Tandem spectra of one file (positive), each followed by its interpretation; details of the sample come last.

{"spectrum": "F1", "precMz": 374.3636, "chargeState": "1+", "mzs": [57.0708, 70.0660, 71.0864, 88.0764, 102.0920, 312.3269, 313.3303, 356.3526, 374.3640], "intensities": [5, 13, 3, 24, 14, 42, 12, 3, 100], "label": ["C4H9+", "C4H8N+", "C5H11+", "C4H10NO+", "C5H12NO+", "C20H42NO+", "", "", "precursor"]}
ID: [M+H]+ of C22H47NO3; a weak lead is 2-[hexadecyl-[2-(2-hydroxyethoxy)ethyl]amino]ethanol, CCCCCCCCCCCCCCCCN(CCO)CCOCCO or something close to it. tR 1368 s.
Possible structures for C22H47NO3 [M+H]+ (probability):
2-[hexadecyl-[2-(2-hydroxyethoxy)ethyl]amino]ethanol, CCCCCCCCCCCCCCCCN(CCO)CCOCCO, p=0.62
not listed, p=0.38

{"spectrum": "F2", "precMz": 418.3901, "chargeState": "1+", "mzs": [57.0707, 70.0659, 71.0865, 72.0815, 84.0814, 85.1020, 86.0972, 132.1025, 146.1179, 149.0237, 356.3533, 357.3569, 418.3904], "intensities": [4, 13, 4, 3, 2, 2, 3, 10, 10, 3, 45, 12, 100], "label": ["C4H9+", "C4H8N+", "C5H11+", "C4H10N+", "C5H10N+", "C6H13+", "C5H12N+", "C6H14NO2+", "C7H16NO2+", "", "C22H46NO2+", "", "precursor"]}
ID: [M+H]+ of C24H51NO4; probably CCCCCCCCCCCCCCCCN(CCOCCO)CCOCCO or a near isomer. Likely class: Organonitrogen compounds. tR 1372 s.
Possible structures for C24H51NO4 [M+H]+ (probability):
CCCCCCCCCCCCCCCCN(CCOCCO)CCOCCO, p=0.74
not listed, p=0.26

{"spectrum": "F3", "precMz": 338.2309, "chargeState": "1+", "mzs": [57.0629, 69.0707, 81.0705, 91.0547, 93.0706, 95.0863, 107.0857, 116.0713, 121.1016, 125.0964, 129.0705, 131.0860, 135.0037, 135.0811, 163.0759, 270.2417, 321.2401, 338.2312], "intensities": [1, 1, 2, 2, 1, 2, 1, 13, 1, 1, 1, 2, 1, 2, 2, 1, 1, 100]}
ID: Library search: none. Formula candidates: C17H33NNaO4+ (77% of fragment height). Small ions: 135.0811 C9H11O+, 131.0860 C10H11+, 129.0705 C10H9+, 125.0964 C8H13O+, 121.1016 C9H13+, 116.0713 C5H10NO2+, 107.0857 C8H11+, 95.0863 C7H11+, 93.0706 C7H9+, 91.0547 C7H7+, 81.0705 C6H9+. tR 1370 s.

{"spectrum": "F4", "precMz": 235.1697, "chargeState": "1+", "mzs": [57.0708, 58.0742, 123.0445, 179.1072, 180.1107, 235.1698], "intensities": [25, 2, 2, 27, 5, 100], "label": ["C4H9+ (*C(C)(C)C)", "", "C7H7O2+", "C11H15O2+ (*c1cc(C=O)cc(C(C)(C)C)c1O)", "", "precursor"]}
ID: Likely 3,5-Ditert-butyl-4-hydroxybenzaldehyde, CC(C)(C)c1cc(C=O)cc(C(C)(C)C)c1O (C15H22O2, [M+H]+). tR 1370 s.
Possible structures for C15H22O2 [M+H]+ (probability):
3,5-Ditert-butyl-4-hydroxybenzaldehyde, CC(C)(C)c1cc(C=O)cc(C(C)(C)C)c1O, p=0.87
3,5-Di-tert-butylsalicylaldehyde, CC(C)(C)c1cc(C=O)c(O)c(C(C)(C)C)c1, p=0.06
not listed, p=0.07

{"spectrum": "F5", "precMz": 548.3478, "chargeState": "1+", "mzs": [57.0708, 71.0864, 73.0656, 85.1019, 89.0605, 107.0711, 133.0864, 177.1130, 283.1763, 451.3644, 452.3674, 468.3911, 469.3945], "intensities": [27, 29, 5, 21, 100, 6, 33, 7, 6, 87, 26, 69, 25], "label": ["C4H9+", "C5H11+", "C4H9O+", "C6H13+", "C4H9O2+", "C4H11O3+", "C6H13O3+", "C8H17O4+", "C12H27O7+", "C24H51O7+", "", "", ""]}
ID: [M+NH4]+ of C24H50O10S; a weak lead is CCCCCCCCCCCCOCCOCCOCCOCCOCCOCCOS(=O)(=O)O or something close to it. Likely class: Organic sulfuric acids and derivatives. tR 1371 s.
Possible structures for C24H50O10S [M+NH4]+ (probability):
CCCCCCCCCCCCOCCOCCOCCOCCOCCOCCOS(=O)(=O)O, p=0.64
not listed, p=0.36

{"spectrum": "F6", "precMz": 504.3212, "chargeState": "1+", "mzs": [57.0708, 71.0864, 85.1020, 89.0605, 107.0708, 133.0865, 177.1126, 239.1492, 407.3380, 408.3414, 424.3646, 425.3679], "intensities": [23, 23, 18, 80, 4, 26, 5, 7, 100, 30, 25, 8], "label": ["C4H9+", "C5H11+", "C6H13+", "C4H9O2+", "C4H11O3+", "C6H13O3+", "C8H17O4+", "", "C22H47O6+", "", "", ""]}
ID: [M+NH4]+ of C22H46O9S; probably C12-alkyl-5-ethoxy-sulfate, CCCCCCCCCCCCOCCOCCOCCOCCOCCOS(=O)(=O)O or a near isomer. Likely class: Organic sulfuric acids and derivatives. tR 1368 s.
Possible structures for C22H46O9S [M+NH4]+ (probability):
C12-alkyl-5-ethoxy-sulfate, CCCCCCCCCCCCOCCOCCOCCOCCOCCOS(=O)(=O)O, p=0.71
not listed, p=0.29

{"spectrum": "F7", "precMz": 346.3323, "chargeState": "1+", "mzs": [56.0505, 57.0707, 58.0662, 71.0862, 74.0609, 81.0706, 86.0610, 88.0764, 90.9773, 95.0863, 107.0497, 108.0529, 109.1019, 118.0870, 122.0819, 298.3115, 299.3144, 346.3326], "intensities": [6, 4, 6, 4, 10, 1, 1, 26, 3, 1, 7, 1, 1, 7, 8, 30, 10, 100], "label": ["C3H6N+", "C4H9+", "C3H8N+", "C5H11+", "C3H8NO+", "C6H9+", "C4H8NO+", "C4H10NO+", "", "C7H11+", "", "", "C8H13+", "C5H12NO2+", "C4H12NO3+", "C19H40NO+", "", "precursor"]}
ID: [M+H]+ of C20H43NO3; a weak lead is N,N-bis(2-hydroxyethyl)hexadecan-1-amine oxide, CCCCCCCCCCCCCCCC[N+]([O-])(CCO)CCO or something close to it. Likely class: Organonitrogen compounds. tR 1370 s.
Possible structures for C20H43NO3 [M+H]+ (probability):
N,N-bis(2-hydroxyethyl)hexadecan-1-amine oxide, CCCCCCCCCCCCCCCC[N+]([O-])(CCO)CCO, p=0.60
not listed, p=0.40

{"spectrum": "F8", "precMz": 316.2853, "chargeState": "1+", "mzs": [70.0660, 88.0764, 106.0869, 107.0903, 255.2325, 316.2856], "intensities": [11, 53, 100, 5, 13, 32], "label": ["C4H8N+", "C4H10NO+", "C4H12NO2+", "", "C16H31O2+", "precursor"]}
ID: [M+H]+ of C18H37NO3; a weak lead is N,N-bis(2-hydroxyethyl)tetradecanamide, CCCCCCCCCCCCCC(=O)N(CCO)CCO or something close to it. Likely class: Fatty Acyls. tR 1374 s.
Possible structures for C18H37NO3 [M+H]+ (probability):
N,N-bis(2-hydroxyethyl)tetradecanamide, CCCCCCCCCCCCCC(=O)N(CCO)CCO, p=0.61
not listed, p=0.39

{"spectrum": "F9", "precMz": 341.3534, "chargeState": "1+", "mzs": [57.0703, 71.0864, 81.0706, 85.1019, 86.0972, 95.0863, 109.1018, 296.2957, 297.2993, 301.1405, 341.3539], "intensities": [7, 8, 4, 6, 6, 7, 4, 100, 29, 4, 86], "label": ["C4H9+", "C5H11+", "C6H9+", "C6H13+", "C5H12N+", "C7H11+", "C8H13+", "C19H38NO+", "", "", "precursor"]}
ID: [M+H]+ of C21H44N2O; a weak lead is N-[3-(dimethylamino)propyl]hexadecanamide, CCCCCCCCCCCCCCCC(=O)NCCCN(C)C or something close to it. Likely class: Fatty Acyls. tR 1370 s.
Possible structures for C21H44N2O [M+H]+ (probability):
N-[3-(dimethylamino)propyl]hexadecanamide, CCCCCCCCCCCCCCCC(=O)NCCCN(C)C, p=0.68
not listed, p=0.32

{"spectrum": "F10", "precMz": 424.3641, "chargeState": "1+", "mzs": [57.0708, 71.0864, 73.0656, 85.1020, 89.0605, 90.0640, 107.0709, 133.0865, 177.1127, 239.1496, 257.2487, 407.3380, 408.3415], "intensities": [27, 30, 6, 20, 100, 4, 5, 37, 8, 25, 5, 94, 28], "label": ["C4H9+", "C5H11+", "C4H9O+", "C6H13+", "", "", "C4H11O3+", "", "", "C10H23O6+", "", "C22H47O6+", ""]}
ID: [M+NH4]+ of C22H46O6; probably Laureth-5, CCCCCCCCCCCCOCCOCCOCCOCCOCCO or a near isomer. Likely class: Organooxygen compounds. tR 1368 s.
Possible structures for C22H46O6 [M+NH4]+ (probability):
Laureth-5, CCCCCCCCCCCCOCCOCCOCCOCCOCCO, p=0.74
not listed, p=0.26

{"spectrum": "F11", "precMz": 249.1854, "chargeState": "1+", "mzs": [57.0708, 137.0602, 172.0877, 193.1229, 194.1263, 214.0982, 249.1856], "intensities": [19, 12, 2, 56, 10, 3, 100], "label": ["C4H9+ (*C(C)(C)C)", "C8H9O2+", "", "C12H17O2+ (*c1cc(C(C)=O)cc(C(C)(C)C)c1O)", "", "", "precursor"]}
ID: Likely 3',5'-Bis(tert-butyl)-4'-hydroxyacetophenone, CC(=O)c1cc(C(C)(C)C)c(O)c(C(C)(C)C)c1 (C16H24O2, [M+H]+). tR 1372 s.
Possible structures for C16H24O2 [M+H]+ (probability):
3',5'-Bis(tert-butyl)-4'-hydroxyacetophenone, CC(=O)c1cc(C(C)(C)C)c(O)c(C(C)(C)C)c1, p=0.74
1-(3,5-ditert-butyl-2-hydroxyphenyl)ethanone, CC(=O)c1cc(C(C)(C)C)cc(C(C)(C)C)c1O, p=0.03
7-tert-butyl-2,2,8-trimethyl-3,4-dihydrochromen-6-ol, Cc1c2c(cc(O)c1C(C)(C)C)CCC(C)(C)O2, p=0.03
not listed, p=0.20

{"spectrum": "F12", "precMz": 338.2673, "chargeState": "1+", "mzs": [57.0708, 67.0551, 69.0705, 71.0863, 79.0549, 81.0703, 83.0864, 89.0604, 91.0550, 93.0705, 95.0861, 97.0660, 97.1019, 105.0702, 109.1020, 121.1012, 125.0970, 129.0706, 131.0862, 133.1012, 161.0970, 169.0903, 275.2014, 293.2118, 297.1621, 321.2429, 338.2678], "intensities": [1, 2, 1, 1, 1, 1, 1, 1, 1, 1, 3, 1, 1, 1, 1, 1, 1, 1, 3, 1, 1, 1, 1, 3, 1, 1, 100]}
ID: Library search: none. Formula: undetermined. Precursor loses NH3 to 321.2429. Small ions: 131.0862 C10H11+, 129.0706 C10H9+, 125.0970 C8H13O+, 109.1020 C8H13+, 105.0702 C8H9+, 97.1019 C7H13+, 95.0861 C7H11+, 93.0705 C7H9+, 91.0550 C7H7+, 89.0604 C4H9O2+, 83.0864 C6H11+, 81.0703 C6H9+, 79.0549 C6H7+, 71.0863 C5H11+, 69.0705 C5H9+. tR 1373 s.

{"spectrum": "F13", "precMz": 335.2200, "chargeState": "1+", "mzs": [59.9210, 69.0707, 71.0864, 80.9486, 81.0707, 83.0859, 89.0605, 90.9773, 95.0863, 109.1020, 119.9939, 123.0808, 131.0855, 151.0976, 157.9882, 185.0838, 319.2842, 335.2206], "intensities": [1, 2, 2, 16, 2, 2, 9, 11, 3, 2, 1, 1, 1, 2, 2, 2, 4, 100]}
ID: Composition C18H32NaO4+; not identified further. Another ion of the same compound would help confirm this. tR 1370 s.

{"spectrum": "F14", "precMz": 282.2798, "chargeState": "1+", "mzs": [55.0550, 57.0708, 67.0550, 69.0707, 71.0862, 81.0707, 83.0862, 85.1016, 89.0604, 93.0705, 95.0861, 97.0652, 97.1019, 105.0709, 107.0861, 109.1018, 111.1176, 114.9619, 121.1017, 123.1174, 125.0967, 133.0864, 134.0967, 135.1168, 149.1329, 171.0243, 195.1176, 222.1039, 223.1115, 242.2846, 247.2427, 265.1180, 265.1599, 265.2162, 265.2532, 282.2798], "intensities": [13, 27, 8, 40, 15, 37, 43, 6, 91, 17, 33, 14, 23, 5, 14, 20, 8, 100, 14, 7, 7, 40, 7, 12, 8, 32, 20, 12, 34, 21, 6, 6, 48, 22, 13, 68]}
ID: Tentative composition C18H36NO+. tR 1374 s.

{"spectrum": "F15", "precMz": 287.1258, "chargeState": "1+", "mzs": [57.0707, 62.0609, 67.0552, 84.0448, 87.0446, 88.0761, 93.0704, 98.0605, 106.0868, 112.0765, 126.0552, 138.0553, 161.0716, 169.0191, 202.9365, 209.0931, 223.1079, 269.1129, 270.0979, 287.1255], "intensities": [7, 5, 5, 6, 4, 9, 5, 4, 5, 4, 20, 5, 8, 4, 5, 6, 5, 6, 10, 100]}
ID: Composition C15H20NaO4+; not identified further. Another ion of the same compound would help confirm this. tR 1373 s.

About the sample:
Species: Cyrtopodium glutiniferum
Mass spectrometer: Q Exactive Plus
Preparation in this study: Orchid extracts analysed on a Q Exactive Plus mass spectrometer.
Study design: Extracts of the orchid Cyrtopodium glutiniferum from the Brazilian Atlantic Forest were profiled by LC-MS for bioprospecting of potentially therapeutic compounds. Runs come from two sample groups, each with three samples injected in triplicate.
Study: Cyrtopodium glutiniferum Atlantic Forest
